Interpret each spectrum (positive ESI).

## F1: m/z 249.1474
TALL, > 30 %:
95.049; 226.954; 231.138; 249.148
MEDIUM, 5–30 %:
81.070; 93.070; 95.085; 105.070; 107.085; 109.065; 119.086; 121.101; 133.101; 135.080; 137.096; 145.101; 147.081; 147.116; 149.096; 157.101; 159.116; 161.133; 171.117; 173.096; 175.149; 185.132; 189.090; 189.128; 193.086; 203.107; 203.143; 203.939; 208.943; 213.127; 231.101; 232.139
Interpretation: Small ions: 171.117 C13H15+, 161.133 C12H17+, 159.116 C12H15+, 157.101 C12H13+, 149.096 C10H13O+, 147.116 C11H15+, 145.101 C11H13+, 133.101 C10H13+, 121.101 C9H13+, 119.086 C9H11+, 107.085 C8H11+, 105.070 C8H9+, 95.085 C7H11+, 95.049 C6H7O+, 93.070 C7H9+, 81.070 C6H9+. Formula: undetermined. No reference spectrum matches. Elutes at 6.9 min.

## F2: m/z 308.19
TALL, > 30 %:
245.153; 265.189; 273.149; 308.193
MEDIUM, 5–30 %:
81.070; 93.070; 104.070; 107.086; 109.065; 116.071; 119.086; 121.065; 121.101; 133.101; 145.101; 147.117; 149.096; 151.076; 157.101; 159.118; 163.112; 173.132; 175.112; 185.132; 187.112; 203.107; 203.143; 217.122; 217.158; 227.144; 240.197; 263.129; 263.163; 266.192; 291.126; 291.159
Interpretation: Small ions: 173.132 C13H17+, 159.118 C12H15+, 157.101 C12H13+, 147.117 C11H15+, 145.101 C11H13+, 133.101 C10H13+, 121.101 C9H13+, 119.086 C9H11+, 116.071 C5H10NO2+, 107.086 C8H11+, 104.070 C4H10NO2+, 93.070 C7H9+, 81.070 C6H9+. Formula: undetermined. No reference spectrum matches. Elutes at 6.9 min.

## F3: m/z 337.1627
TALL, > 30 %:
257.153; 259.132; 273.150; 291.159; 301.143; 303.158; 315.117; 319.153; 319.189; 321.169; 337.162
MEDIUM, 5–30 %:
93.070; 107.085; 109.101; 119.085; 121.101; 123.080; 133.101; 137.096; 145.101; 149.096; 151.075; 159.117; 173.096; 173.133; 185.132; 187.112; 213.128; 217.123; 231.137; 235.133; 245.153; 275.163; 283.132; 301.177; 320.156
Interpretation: Small ions: 173.133 C13H17+, 159.117 C12H15+, 145.101 C11H13+, 137.096 C9H13O+, 133.101 C10H13+, 121.101 C9H13+, 119.085 C9H11+, 109.101 C8H13+, 107.085 C8H11+, 93.070 C7H9+. Formula: undetermined. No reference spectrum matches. Elutes at 7.0 min.

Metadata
Source given for the study: environmental samples
Mass spectrometer: Q Exactive
Preparation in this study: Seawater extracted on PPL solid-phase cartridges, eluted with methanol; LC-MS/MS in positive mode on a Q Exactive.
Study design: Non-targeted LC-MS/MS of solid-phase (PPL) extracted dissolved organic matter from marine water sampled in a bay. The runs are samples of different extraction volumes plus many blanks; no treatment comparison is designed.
Extract: PPL solid-phase extraction
Method: positive mode
Material: seawater dissolved organic matter
Data set: Marine DOM Hawaii K-Bay Survey
Keywords: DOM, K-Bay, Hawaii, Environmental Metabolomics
